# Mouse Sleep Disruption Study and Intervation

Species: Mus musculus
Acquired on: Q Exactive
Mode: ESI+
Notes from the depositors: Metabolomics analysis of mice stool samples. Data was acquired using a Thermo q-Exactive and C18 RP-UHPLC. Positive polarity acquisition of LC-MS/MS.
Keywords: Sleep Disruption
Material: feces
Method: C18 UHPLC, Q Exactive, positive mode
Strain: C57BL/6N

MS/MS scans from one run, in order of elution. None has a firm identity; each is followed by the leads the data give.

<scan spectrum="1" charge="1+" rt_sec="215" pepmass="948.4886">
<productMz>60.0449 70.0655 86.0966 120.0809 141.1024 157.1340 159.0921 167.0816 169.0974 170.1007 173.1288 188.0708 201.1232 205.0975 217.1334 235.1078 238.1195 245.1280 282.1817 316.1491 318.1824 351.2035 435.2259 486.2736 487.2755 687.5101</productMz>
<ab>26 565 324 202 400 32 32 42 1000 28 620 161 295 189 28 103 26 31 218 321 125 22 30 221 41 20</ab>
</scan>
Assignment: Best ion formula, uncertain: C47H66N9O12+. Confidence 0.87.
Peaks: 318.1824: C17H24N3O3+ | 282.1817: C14H24N3O3+ | 235.1078: C12H15N2O3+ | 205.0975: C11H13N2O2+ | 201.1232: C9H17N2O3+ | 188.0708: C11H10NO2+ | 173.1288: C8H17N2O2+ | 169.0974: C8H13N2O2+ | 167.0816: C8H11N2O2+ | 141.1024: C7H13N2O+ | 86.0966: C5H12N+ | 70.0655: C4H8N+

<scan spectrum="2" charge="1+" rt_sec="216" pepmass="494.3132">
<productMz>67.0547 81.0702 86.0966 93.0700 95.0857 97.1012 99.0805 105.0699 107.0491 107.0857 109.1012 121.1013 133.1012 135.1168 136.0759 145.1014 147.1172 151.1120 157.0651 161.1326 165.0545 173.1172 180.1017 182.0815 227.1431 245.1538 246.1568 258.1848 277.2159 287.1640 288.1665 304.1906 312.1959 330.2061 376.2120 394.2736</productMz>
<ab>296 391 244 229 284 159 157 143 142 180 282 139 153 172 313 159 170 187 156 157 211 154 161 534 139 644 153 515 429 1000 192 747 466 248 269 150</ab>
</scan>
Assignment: Likely formula C27H43NO7 ([M+H]+, ion C27H44NO7+). Confidence 0.85.
Peaks: 394.2736: C26H36NO2+ loss of CH8O5 | 376.2120: C21H30NO5+ loss of C6H14O2 | 330.2061: C20H28NO3+ loss of C7H16O4 | 304.1906: C18H26NO3+ loss of C9H18O4 | 287.1640: C18H23O3+ | 277.2159: C18H29O2+ | 258.1848: C17H24NO+ | 245.1538: C16H21O2+ | 227.1431: C16H19O+ | 182.0815: C9H12NO3+ | 180.1017: C10H14NO2+ | 173.1172: C9H17O3+ | 165.0545: C9H9O3+ | 161.1326: C12H17+ | 157.0651: C11H9O+ | 151.1120: C10H15O+ | 147.1172: C11H15+ | 145.1014: C11H13+ | 136.0759: C8H10NO+ | 135.1168: C10H15+ | 133.1012: C10H13+ | 121.1013: C9H13+ | 109.1012: C8H13+ | 107.0857: C8H11+ | 107.0491: C7H7O+ | 105.0699: C8H9+ | 99.0805: C6H11O+ | 97.1012: C7H13+ | 95.0857: C7H11+ | 93.0700: C7H9+ | 86.0966: C5H12N+ | 81.0702: C6H9+ | 67.0547: C5H7+

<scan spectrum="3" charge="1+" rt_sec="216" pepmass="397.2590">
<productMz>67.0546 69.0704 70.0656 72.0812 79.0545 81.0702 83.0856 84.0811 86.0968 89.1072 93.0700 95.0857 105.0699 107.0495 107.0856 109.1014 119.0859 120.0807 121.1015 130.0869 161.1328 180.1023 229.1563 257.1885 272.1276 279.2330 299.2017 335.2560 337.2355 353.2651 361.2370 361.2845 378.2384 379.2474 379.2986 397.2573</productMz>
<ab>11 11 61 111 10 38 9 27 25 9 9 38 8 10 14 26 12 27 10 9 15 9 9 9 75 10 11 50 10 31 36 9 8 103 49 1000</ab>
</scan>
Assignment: Losses from the precursor: H2O to 379.2474, 2 H2O to 361.2370. Tentative formulas, best first: C23H33N4O2+ (89% of fragment height). The first would be C23H32N4O2 as [M+H]+. Under C23H33N4O2+: peaks explained: 379.2474 C23H31N4O+, 361.2370 C23H29N4+, 299.2017 C20H27O2+, 180.1023 C10H14NO2+, 161.1328 C12H17+, 130.0869 C6H12NO2+, 121.1015 C9H13+, 119.0859 C9H11+, 109.1014 C8H13+, 107.0856 C8H11+, 107.0495 C7H7O+, 105.0699 C8H9+, 95.0857 C7H11+, 93.0700 C7H9+, 89.1072 C4H13N2+, 86.0968 C5H12N+, 84.0811 C5H10N+, 83.0856 C6H11+, 81.0702 C6H9+, 79.0545 C6H7+, 72.0812 C4H10N+, 70.0656 C4H8N+, 69.0704 C5H9+, 67.0546 C5H7+.

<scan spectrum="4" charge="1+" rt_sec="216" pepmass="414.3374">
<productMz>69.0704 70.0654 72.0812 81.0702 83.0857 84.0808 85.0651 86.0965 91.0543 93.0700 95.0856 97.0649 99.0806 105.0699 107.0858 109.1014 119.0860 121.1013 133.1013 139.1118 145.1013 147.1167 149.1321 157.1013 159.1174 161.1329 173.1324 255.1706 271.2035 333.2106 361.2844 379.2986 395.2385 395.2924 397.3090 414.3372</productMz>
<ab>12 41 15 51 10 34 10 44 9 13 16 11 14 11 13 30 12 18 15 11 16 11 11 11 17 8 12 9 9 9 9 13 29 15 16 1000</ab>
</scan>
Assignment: Best ion formula, uncertain: C27H44NO2+. Confidence 0.89.
Peaks: 414.3372: C27H44NO2+ precursor | 397.3090: C27H41O2+ loss of NH3 | 379.2986: C27H39O+ loss of H2O + NH3 | 173.1324: C13H17+ | 161.1329: C12H17+ | 159.1174: C12H15+ | 157.1013: C12H13+ | 149.1321: C11H17+ | 147.1167: C11H15+ | 145.1013: C11H13+ | 139.1118: C9H15O+ | 133.1013: C10H13+ | 121.1013: C9H13+ | 119.0860: C9H11+ | 109.1014: C8H13+ | 107.0858: C8H11+ | 105.0699: C8H9+ | 99.0806: C6H11O+ | 97.0649: C6H9O+ | 95.0856: C7H11+ | 93.0700: C7H9+ | 91.0543: C7H7+ | 86.0965: C5H12N+ | 85.0651: C5H9O+ | 84.0808: C5H10N+ | 83.0857: C6H11+ | 81.0702: C6H9+ | 72.0812: C4H10N+ | 70.0654: C4H8N+ | 69.0704: C5H9+
Ranked candidates for C27H43NO2 [M+H]+: Solasodine, CC1CCC2(NC1)OC1CC3C4CC=C5CC(O)CCC5(C)C4CCC3(C)C1C2C (0.11) | Petiline, CC1CCC(C(C)C2CCC3C4CC(=O)C5CC(O)CCC5(C)C4CCC23C)=NC1 (0.09) | CC1=C(CCC(C)CN)OC2CC3C4CC=C5CC(O)CCC5(C)C4CCC3(C)C12 (0.06) | not listed (0.74)

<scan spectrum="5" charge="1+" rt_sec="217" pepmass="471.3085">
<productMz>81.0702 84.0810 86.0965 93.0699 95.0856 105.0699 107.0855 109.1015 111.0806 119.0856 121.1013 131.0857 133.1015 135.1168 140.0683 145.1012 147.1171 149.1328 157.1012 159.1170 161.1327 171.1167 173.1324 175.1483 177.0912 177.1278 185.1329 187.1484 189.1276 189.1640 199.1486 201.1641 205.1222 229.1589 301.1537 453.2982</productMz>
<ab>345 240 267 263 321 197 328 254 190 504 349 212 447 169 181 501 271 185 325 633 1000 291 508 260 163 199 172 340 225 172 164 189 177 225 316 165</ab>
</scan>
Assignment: Losses from the precursor: H2O to 453.2982. Small ions: 173.1324 C13H17+, 171.1167 C13H15+, 161.1327 C12H17+, 159.1170 C12H15+, 157.1012 C12H13+, 149.1328 C11H17+, 147.1171 C11H15+, 145.1012 C11H13+, 135.1168 C10H15+, 133.1015 C10H13+, 131.0857 C10H11+, 121.1013 C9H13+, 119.0856 C9H11+, 109.1015 C8H13+, 107.0855 C8H11+, 105.0699 C8H9+, 95.0856 C7H11+, 93.0699 C7H9+, 86.0965 C5H12N+, 84.0810 C5H10N+, 81.0702 C6H9+. Tentative formulas, best first: C24H43N2O7+ (100% of fragment height).

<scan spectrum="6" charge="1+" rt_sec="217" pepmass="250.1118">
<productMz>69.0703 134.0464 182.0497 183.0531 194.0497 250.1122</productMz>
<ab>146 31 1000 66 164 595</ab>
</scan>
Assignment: [M+H]+ of C11H15N5S; best candidate, uncertain: N-(3-methylbut-2-enyl)-2-methylsulfanyl-7H-purin-6-amine, CSc1nc(NCC=C(C)C)c2[nH]cnc2n1. Confidence 0.62.
Peaks: 250.1122: C11H16N5S+ precursor | 194.0497: C7H8N5S+ loss of C4H8 | 182.0497: C6H8N5S+ loss of C5H8 | 69.0703: C5H9+ loss of C6H7N5S
Ranked candidates for C11H15N5S [M+H]+: N-(3-methylbut-2-enyl)-2-methylsulfanyl-7H-purin-6-amine, CSc1nc(NCC=C(C)C)c2[nH]cnc2n1 (0.62) | not listed (0.38)

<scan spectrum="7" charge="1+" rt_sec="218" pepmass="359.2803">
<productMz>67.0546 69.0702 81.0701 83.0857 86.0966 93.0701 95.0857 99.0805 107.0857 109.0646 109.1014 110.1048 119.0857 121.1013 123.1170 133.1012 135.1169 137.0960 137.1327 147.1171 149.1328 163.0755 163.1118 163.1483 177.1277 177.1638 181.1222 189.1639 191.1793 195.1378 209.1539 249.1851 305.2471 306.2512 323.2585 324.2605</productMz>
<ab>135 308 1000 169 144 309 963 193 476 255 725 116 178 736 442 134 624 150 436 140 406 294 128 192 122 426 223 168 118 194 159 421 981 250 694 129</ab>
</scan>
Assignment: Losses from the precursor: 2 H2O to 323.2585. Small ions: 149.1328 C11H17+, 147.1171 C11H15+, 137.1327 C10H17+, 135.1169 C10H15+, 133.1012 C10H13+, 123.1170 C9H15+, 121.1013 C9H13+, 119.0857 C9H11+, 109.1014 C8H13+, 107.0857 C8H11+, 95.0857 C7H11+, 93.0701 C7H9+, 86.0966 C5H12N+, 83.0857 C6H11+, 81.0701 C6H9+, 69.0702 C5H9+, 67.0546 C5H7+.

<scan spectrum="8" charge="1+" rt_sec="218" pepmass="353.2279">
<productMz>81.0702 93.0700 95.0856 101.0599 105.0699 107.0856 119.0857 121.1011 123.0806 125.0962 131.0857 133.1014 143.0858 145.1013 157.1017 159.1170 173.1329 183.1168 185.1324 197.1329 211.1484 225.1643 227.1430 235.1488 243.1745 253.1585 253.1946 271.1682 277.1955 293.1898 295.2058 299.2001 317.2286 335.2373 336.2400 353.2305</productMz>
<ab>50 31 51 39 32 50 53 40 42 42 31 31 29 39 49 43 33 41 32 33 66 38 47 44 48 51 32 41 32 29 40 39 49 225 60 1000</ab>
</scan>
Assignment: Small ions: 173.1329 C13H17+, 159.1170 C12H15+, 157.1017 C12H13+, 145.1013 C11H13+, 143.0858 C11H11+, 133.1014 C10H13+, 131.0857 C10H11+, 121.1011 C9H13+, 119.0857 C9H11+, 107.0856 C8H11+, 105.0699 C8H9+, 95.0856 C7H11+, 93.0700 C7H9+, 81.0702 C6H9+.
